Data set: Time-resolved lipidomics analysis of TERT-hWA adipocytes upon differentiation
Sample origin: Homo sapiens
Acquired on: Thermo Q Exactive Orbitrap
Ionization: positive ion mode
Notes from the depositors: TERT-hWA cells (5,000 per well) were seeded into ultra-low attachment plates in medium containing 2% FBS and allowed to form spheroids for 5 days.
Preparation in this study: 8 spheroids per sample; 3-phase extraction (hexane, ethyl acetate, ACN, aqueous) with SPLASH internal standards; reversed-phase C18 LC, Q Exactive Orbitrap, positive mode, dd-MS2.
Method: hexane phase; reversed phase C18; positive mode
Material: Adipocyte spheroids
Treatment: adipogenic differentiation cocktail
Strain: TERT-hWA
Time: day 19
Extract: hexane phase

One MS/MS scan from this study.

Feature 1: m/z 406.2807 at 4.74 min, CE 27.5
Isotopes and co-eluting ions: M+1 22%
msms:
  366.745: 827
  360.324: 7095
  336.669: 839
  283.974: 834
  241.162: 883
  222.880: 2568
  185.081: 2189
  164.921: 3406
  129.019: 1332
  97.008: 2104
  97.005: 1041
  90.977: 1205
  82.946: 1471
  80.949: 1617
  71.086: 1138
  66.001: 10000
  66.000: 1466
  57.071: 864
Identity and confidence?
Tentative composition C20H40NO7+. This spectrum alone may not be enough to confirm it. Some main peaks are unassigned, so the spectrum may be mixed.
